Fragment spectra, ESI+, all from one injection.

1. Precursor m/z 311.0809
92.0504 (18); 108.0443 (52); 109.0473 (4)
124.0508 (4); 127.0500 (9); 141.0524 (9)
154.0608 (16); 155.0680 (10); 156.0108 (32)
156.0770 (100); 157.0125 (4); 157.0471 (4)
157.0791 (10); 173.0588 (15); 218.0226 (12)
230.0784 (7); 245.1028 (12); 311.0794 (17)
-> [M+H]+ of C12H14N4O4S, probably Sulfadimethoxine, COc1cc(NS(=O)(=O)c2ccc(N)cc2)nc(OC)n1. Class: Benzene and substituted derivatives. Confidence 0.77. It comes off at 4.3 min.
Fragment ions: 311.0794: precursor; 245.1028: C12H13N4O2+ (loss of H2O2S); 218.0226: C6H8N3O4S+ (loss of C6H7N); 156.0770: C6H10N3O2+; 156.0108: C6H6NO2S+; 154.0608: C6H8N3O2+; 127.0500: C5H7N2O2+; 124.0508: C5H6N3O+; 108.0443: C6H6NO+; 92.0504: C6H6N+
Chance of each structure for C12H14N4O4S [M+H]+: Sulfadimethoxine, COc1cc(NS(=O)(=O)c2ccc(N)cc2)nc(OC)n1 77%; sulphamoprine, COc1cc(OC)nc(NS(=O)(=O)c2ccc(N)cc2)n1 9%; Sulfadoxine, COc1ncnc(NS(=O)(=O)c2ccc(N)cc2)c1OC 5%; none of these 9%

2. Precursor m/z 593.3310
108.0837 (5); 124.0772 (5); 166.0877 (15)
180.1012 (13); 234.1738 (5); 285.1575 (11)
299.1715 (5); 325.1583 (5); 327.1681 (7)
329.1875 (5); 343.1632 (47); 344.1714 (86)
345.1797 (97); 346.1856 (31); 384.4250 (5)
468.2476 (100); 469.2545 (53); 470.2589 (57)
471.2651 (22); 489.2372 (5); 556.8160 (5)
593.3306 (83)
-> C33H45N4O6+; most likely C33H44N4O6 as [M+H]+. No structure assigned. Class: Tetrapyrroles and derivatives. Confidence 0.82. It comes off at 4.4 min.
Fragment ions: 593.3306: precursor; 489.2372: C29H33N2O5+; 470.2589: C30H34N2O3+•; 468.2476: C26H34N3O5+; 345.1797: C19H25N2O4+; 344.1714: C19H24N2O4+•; 329.1875: C19H25N2O3+; 325.1583: C24H21O+; 299.1715: C13H23N4O4+; 285.1575: C14H23NO5+•; 180.1012: C10H14NO2+
Chance of each structure for C33H44N4O6 [M+H]+: CCC1=C(C)C(=O)NC1CC1=NC(=Cc2[nH]c(CC3NC(=O)C(CC)C3C)c(C)c2CCC(=O)O)C(CCC(=O)O)=C1C (in silico) 12%; CCC=C(C)C(Cc1[nH]c(C=C2N=C(CC3NC(=O)C(C)=C3CC)C(C)=C2CCC(=O)O)c(CCC(=O)O)c1C)NC=O 4%; none of these 84%

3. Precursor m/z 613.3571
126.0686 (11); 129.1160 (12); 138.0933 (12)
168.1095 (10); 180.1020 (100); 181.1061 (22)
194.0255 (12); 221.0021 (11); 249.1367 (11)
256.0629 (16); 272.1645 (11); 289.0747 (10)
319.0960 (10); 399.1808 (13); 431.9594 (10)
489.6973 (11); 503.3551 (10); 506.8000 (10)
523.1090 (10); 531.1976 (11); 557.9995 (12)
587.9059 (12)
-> Ion formula probably C33H49N4O7+. This scan alone may not settle the call. Confidence 0.68. It comes off at 5.0 min.
Fragment ions: 399.1808: C23H27O6+; 319.0960: C20H15O4+; 272.1645: C17H22NO2+; 249.1367: C14H19NO3+•; 180.1020: C10H14NO2+

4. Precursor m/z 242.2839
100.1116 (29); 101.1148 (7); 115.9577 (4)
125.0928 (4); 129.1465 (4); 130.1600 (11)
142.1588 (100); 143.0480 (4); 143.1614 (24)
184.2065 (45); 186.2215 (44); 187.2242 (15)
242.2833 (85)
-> Tentatively Tetrabutylammonium, CCCC[N+](CCCC)(CCCC)CCCC (C16H36N, [M]+). Class: Organonitrogen compounds. This scan alone may not settle the call. Confidence 0.54. It comes off at 5.1 min.
Fragment ions: 242.2833: precursor; 186.2215: C12H28N+ (loss of C4H8); 184.2065: C12H26N+ (loss of C4H10); 142.1588: C9H20N+; 130.1600: C8H20N+; 100.1116: C6H14N+
Chance of each structure: Tetrabutylammonium, CCCC[N+](CCCC)(CCCC)CCCC as [M]+ 54%; Hexadecylamine, CCCCCCCCCCCCCCCCN as [M+H]+ 4%; none of these 42%

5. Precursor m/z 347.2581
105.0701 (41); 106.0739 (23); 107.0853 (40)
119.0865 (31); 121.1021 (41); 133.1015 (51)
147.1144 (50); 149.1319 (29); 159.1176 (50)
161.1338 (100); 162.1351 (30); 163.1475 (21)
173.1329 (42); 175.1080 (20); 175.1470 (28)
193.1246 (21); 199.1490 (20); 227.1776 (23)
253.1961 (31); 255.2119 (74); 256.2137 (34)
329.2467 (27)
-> Ion formula C22H35O3+; adduct and structure open. It comes off at 5.1 min.

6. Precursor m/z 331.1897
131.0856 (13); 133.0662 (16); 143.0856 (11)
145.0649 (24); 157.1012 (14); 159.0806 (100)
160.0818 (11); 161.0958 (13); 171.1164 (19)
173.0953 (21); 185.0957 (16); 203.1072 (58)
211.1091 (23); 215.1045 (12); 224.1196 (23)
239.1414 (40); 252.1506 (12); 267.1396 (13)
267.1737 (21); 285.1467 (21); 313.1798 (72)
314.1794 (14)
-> [M+H]+ of C20H26O4; probably 15-Hydroxy-7-oxodehydroabietic acid, CC(C)(O)c1ccc2c(c1)C(=O)CC1C(C)(C(=O)O)CCCC21C or a near isomer. Class: Prenol lipids. Confidence 0.74. It comes off at 5.2 min.
Fragment ions: 313.1798: C20H25O3+ (loss of H2O); 267.1737: C19H23O+ (loss of CH2O2 + H2O); 252.1506: C18H20O+•; 224.1196: C16H16O+•; 203.1072: C13H15O2+; 185.0957: C13H13O+; 173.0953: C12H13O+; 171.1164: C13H15+; 161.0958: C11H13O+; 159.0806: C11H11O+; 157.1012: C12H13+; 145.0649: C10H9O+; 143.0856: C11H11+; 131.0856: C10H11+
Chance of each structure for C20H26O4 [M+H]+: 15-Hydroxy-7-oxodehydroabietic acid, CC(C)(O)c1ccc2c(c1)C(=O)CC1C(C)(C(=O)O)CCCC21C 46%; CC(CO)c1ccc2c(c1)C(=O)CC1C(C)(C(=O)O)CCCC21C (in silico) 3%; none of these 51%

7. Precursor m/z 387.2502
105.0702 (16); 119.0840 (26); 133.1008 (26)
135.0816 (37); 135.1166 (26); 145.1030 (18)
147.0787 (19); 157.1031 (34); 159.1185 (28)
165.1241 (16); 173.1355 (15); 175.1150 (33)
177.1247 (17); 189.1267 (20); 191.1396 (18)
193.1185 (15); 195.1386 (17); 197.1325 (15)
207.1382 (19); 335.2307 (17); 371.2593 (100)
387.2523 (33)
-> Ion formula probably C22H36NaO4+. It comes off at 5.4 min.

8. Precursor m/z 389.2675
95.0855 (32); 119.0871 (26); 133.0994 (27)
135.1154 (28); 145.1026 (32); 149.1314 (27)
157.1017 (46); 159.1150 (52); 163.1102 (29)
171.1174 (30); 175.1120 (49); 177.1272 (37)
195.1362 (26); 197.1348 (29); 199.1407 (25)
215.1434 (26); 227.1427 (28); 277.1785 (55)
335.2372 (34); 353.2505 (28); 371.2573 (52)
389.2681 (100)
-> Ion formula C24H37O4+; adduct and structure open. It comes off at 5.4 min.

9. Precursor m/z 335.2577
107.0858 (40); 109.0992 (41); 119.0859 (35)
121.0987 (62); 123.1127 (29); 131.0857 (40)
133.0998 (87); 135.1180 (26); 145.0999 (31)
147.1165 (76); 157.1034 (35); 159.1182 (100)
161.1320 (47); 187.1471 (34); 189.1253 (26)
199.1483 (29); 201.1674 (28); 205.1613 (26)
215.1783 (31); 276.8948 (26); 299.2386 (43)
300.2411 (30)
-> Ion formula C21H35O3+; adduct and structure open. This scan alone may not settle the call. Some main peaks are unassigned, so the spectrum may be mixed. It comes off at 5.5 min.

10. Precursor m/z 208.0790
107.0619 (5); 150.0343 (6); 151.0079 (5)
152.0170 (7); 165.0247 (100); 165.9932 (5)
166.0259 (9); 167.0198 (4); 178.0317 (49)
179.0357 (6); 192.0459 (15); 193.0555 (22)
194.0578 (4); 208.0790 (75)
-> C11H14NOS+; most likely C11H13NOS as [M+H]+. No structure assigned. This scan alone may not settle the call. Confidence 0.75. It comes off at 5.5 min.
Fragment ions: 208.0790: precursor; 193.0555: C10H11NOS+•; 178.0317: C9H8NOS+ (loss of C2H6); 165.0247: C8H7NOS+•; 152.0170: C7H6NOS+ (loss of C4H8)

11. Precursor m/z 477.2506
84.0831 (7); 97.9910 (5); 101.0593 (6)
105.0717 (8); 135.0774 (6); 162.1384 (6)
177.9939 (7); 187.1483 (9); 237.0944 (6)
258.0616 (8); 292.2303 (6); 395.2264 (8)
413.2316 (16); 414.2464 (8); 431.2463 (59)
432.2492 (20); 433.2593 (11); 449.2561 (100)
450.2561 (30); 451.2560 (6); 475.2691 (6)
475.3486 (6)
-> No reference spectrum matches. No formula scored well. Losses from the precursor: CO to 449.2561, CH2O2 to 431.2463. It comes off at 5.7 min.

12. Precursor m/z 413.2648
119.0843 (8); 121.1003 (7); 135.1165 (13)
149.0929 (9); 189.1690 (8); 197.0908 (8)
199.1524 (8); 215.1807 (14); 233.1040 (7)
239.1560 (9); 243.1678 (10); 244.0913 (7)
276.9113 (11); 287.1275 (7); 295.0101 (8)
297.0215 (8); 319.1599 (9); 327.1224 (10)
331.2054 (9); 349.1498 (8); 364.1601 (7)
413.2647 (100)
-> Ion formula probably C24H38NaO4+. This scan alone may not settle the call. It comes off at 5.8 min.

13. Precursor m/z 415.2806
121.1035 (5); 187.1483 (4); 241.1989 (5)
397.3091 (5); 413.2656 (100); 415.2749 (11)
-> C24H40NaO4+; most likely C24H40O4 as [M+Na]+. No structure assigned. It comes off at 5.9 min.

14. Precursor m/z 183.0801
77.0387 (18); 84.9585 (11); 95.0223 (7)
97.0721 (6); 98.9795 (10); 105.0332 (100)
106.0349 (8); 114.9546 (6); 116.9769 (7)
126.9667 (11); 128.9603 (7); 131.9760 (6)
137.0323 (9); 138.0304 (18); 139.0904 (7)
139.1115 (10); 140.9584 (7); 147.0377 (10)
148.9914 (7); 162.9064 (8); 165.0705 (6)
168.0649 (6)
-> Tentatively Benzophenone, O=C(c1ccccc1)c1ccccc1 (C13H10O, [M+H]+). Confidence 0.58. It comes off at 5.9 min.
Fragment ions: 165.0705: C13H9+ (loss of H2O); 105.0332: C7H5O+ (loss of C6H6); 77.0387: C6H5+
Chance of each structure for C13H10O [M+H]+: Benzophenone, O=C(c1ccccc1)c1ccccc1 58%; Atractylodin, CC=CC#CC#CC=Cc1ccco1 3%; none of these 39%

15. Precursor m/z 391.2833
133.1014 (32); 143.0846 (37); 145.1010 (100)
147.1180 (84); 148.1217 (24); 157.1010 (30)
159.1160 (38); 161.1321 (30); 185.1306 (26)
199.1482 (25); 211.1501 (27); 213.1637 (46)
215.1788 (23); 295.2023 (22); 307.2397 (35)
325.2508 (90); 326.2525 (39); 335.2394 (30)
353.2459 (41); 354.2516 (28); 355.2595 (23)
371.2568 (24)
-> Ion formula C24H39O4+; adduct and structure open. This scan alone may not settle the call. It comes off at 6.0 min.

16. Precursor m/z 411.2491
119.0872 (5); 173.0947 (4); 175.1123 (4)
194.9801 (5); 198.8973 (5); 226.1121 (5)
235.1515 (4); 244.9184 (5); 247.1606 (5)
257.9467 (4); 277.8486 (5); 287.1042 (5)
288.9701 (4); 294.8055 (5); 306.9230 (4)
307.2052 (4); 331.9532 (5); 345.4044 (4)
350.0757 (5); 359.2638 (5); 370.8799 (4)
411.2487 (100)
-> Ion formula C24H36NaO4+; adduct and structure open. Another ion of the same compound would help confirm this. It comes off at 6.0 min.

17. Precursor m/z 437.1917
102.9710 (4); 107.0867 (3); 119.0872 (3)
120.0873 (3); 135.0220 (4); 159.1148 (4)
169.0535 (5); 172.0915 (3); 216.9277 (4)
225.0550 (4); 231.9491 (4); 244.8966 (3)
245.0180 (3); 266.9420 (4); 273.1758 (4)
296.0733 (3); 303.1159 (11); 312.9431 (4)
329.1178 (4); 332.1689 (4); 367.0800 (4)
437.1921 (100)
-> Ion formula probably C24H30NaO6+. Another ion of the same compound would help confirm this. It comes off at 6.1 min.

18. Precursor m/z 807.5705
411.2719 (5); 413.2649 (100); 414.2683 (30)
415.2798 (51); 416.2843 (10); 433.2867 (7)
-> Ion formula C48H80NaO8+; adduct and structure open. This scan alone may not settle the call. Confidence 0.96. It comes off at 6.3 min.
Fragment ions: 413.2649: C24H38NaO4+; 411.2719: C21H40NaO6+

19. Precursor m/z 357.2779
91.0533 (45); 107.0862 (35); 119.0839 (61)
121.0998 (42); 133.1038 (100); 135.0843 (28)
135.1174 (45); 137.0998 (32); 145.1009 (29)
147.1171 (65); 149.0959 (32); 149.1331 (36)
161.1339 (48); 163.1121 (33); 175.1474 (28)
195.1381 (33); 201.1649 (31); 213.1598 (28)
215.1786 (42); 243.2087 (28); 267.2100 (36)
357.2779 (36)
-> Ion formula C24H37O2+; adduct and structure open. It comes off at 6.3 min.

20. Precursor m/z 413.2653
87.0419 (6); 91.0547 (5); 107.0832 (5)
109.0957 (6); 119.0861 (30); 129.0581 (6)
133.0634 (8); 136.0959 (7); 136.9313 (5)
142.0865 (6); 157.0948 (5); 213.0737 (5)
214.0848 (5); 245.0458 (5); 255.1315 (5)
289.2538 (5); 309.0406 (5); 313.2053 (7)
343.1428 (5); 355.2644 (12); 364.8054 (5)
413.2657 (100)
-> Ion formula probably C24H38NaO4+. It comes off at 6.3 min.

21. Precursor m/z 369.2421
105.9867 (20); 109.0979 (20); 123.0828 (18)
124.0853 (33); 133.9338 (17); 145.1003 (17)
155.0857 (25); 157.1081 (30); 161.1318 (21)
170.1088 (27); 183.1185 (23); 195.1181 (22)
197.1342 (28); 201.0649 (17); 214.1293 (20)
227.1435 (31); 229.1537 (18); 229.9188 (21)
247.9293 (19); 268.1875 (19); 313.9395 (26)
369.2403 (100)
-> Ion formula probably C24H33O3+. Some main peaks are unassigned, so the spectrum may be mixed. It comes off at 6.6 min.

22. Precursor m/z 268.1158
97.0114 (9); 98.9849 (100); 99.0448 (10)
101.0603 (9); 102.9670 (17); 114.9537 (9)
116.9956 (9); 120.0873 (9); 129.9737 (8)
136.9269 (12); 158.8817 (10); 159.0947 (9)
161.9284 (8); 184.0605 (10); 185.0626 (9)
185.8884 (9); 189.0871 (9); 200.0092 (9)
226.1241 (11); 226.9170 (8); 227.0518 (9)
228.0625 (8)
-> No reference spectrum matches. No formula scored well. Low-mass fragments fit 101.0603 C5H9O2+, 99.0448 C5H7O2+. It comes off at 6.6 min.

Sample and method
Organism: Rattus norvegicus
Mass spectrometer: maXis
Sample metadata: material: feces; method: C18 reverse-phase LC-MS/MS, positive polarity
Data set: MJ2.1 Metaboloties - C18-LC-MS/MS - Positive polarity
